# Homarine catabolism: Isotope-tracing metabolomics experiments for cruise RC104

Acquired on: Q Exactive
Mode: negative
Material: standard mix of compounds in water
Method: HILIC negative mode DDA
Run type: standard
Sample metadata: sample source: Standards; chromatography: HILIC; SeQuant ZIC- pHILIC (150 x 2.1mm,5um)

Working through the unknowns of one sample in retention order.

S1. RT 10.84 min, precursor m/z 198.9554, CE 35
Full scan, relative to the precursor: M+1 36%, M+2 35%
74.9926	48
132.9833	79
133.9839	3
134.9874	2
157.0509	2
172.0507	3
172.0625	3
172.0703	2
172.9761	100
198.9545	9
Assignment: Reads as inorganic or metal-containing ion.

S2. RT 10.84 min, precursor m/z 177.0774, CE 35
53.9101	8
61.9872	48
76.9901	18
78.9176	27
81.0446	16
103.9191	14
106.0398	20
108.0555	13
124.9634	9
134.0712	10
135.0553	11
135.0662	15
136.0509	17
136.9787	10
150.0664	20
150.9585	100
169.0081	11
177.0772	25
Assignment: Mass differences fit C2H2O to 135.0662. Fragments with one fitting formula: 135.0662 C6H7N4-, 134.0712 C7H8N3-, 108.0555 C5H6N3-, 106.0398 C5H4N3-, 81.0446 C4H5N2-.

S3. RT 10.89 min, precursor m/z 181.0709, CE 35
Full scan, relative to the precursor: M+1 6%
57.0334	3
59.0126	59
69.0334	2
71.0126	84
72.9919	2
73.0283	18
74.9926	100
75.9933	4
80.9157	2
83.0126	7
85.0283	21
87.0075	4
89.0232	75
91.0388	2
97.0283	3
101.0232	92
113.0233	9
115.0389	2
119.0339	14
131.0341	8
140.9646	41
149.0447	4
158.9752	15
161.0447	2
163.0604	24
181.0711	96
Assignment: [M-H]- of C6H14O6; probably Mannitol, OCC(O)C(O)C(O)C(O)CO or a near isomer. Likely class: Organooxygen compounds.
Peak assignments: 59.0126 C2H3O2-; 71.0126 C3H3O2-; 73.0283 C3H5O2-; 83.0126 C4H3O2- (loss of C2H10O4); 85.0283 C4H5O2- (loss of C2H8O4); 89.0232 C3H5O3- (loss of C3H8O3); 101.0232 C4H5O3- (loss of C2H8O3); 113.0233 C5H5O3- (loss of CH8O3); 119.0339 C4H7O4- (loss of C2H6O2); 131.0341 C5H7O4- (loss of CH6O2); 149.0447 C5H9O5- (loss of CH4O); 181.0711 C6H13O6- precursor
Ranked candidates for C6H14O6 [M-H]-: Mannitol, OCC(O)C(O)C(O)C(O)CO: 0.88; other: 0.12

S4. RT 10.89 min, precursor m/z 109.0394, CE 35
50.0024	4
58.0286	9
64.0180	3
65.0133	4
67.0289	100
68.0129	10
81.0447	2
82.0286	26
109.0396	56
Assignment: Mass differences fit HCN to 82.0286, C2H2O to 67.0289. Fragments with one fitting formula: 82.0286 C4H4NO-, 68.0129 C3H2NO-, 67.0289 C3H3N2-.

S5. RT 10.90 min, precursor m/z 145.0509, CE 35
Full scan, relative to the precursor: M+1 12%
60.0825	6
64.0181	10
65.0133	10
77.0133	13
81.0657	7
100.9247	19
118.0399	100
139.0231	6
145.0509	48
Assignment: C7H5N4-; most likely C7H6N4 as [M-H]-. No structure assigned.
Peak assignments: 64.0181 C4H2N- (loss of C3H3N3); 65.0133 C3HN2- (loss of C4H4N2); 77.0133 C4HN2- (loss of C3H4N2); 118.0399 C6H4N3- (loss of HCN); 145.0509 C7H5N4- precursor

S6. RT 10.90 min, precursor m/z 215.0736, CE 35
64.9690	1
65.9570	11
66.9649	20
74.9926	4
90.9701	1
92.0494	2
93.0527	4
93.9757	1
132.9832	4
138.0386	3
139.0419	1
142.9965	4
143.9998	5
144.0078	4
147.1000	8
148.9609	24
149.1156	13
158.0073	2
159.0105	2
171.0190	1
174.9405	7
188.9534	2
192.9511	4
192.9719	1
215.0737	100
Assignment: Unassigned.

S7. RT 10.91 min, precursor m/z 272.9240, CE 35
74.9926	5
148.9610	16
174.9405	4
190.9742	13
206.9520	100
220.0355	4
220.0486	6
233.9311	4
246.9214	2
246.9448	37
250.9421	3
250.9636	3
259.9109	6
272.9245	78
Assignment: Reads as inorganic or metal-containing ion.

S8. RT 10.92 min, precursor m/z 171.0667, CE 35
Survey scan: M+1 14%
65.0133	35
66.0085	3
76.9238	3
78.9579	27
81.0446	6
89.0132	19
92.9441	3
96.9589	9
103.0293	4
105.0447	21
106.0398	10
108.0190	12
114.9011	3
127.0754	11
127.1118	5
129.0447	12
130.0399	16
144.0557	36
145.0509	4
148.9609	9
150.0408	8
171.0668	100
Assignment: Mass differences fit CO2 to 127.0754. Fragments with one fitting formula: 130.0399 C7H4N3-, 129.0447 C8H5N2-, 127.0754 C7H11O2-, 81.0446 C4H5N2-.

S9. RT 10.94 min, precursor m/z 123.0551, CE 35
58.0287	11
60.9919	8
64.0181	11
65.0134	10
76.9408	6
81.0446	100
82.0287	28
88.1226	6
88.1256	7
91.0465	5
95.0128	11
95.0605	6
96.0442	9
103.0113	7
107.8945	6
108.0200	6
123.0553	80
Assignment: Mass differences fit C2H2O to 81.0446. Fragments with one fitting formula: 96.0442 C5H6NO-, 95.0605 C5H7N2-, 82.0287 C4H4NO-, 81.0446 C4H5N2-, 64.0181 C4H2N-.

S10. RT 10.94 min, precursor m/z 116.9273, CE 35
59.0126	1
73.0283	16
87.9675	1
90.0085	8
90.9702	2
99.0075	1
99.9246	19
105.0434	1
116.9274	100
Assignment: Unassigned.

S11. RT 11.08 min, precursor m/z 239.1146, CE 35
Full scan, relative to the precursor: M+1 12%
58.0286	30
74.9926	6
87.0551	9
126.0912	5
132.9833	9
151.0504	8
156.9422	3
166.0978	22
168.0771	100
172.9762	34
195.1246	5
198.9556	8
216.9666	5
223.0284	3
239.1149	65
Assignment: Fragments with one fitting formula: 87.0551 C3H7N2O-, 58.0286 C2H4NO-.

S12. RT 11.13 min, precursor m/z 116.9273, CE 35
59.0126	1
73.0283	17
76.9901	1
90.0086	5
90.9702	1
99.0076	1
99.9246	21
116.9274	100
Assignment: Unknown.

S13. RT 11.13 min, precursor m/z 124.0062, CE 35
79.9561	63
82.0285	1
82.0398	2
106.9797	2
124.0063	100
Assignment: Reads as inorganic or metal-containing ion.

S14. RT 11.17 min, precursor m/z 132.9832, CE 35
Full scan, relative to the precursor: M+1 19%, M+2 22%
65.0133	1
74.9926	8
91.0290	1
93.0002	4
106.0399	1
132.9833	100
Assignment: Not annotated.

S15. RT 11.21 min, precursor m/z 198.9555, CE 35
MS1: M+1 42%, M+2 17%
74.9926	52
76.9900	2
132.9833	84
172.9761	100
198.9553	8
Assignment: Reads as inorganic or metal-containing ion.

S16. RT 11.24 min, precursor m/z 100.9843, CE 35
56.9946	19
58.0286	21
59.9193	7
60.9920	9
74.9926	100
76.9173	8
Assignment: Mass differences fit CO2 to 56.9946.

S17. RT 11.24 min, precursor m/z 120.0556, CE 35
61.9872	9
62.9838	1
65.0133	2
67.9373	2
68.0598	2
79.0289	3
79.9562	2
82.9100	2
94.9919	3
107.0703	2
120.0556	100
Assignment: Fragments with one fitting formula: 79.0289 C4H3N2-.

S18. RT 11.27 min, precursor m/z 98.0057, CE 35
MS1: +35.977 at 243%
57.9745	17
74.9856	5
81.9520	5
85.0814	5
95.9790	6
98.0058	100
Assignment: Reads as inorganic or metal-containing ion.

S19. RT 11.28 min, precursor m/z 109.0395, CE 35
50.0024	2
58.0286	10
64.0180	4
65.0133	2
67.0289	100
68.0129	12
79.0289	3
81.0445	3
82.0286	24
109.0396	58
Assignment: Mass differences fit HCN to 82.0286, C2H2O to 67.0289. Fragments with one fitting formula: 82.0286 C4H4NO-, 68.0129 C3H2NO-, 67.0289 C3H3N2-.
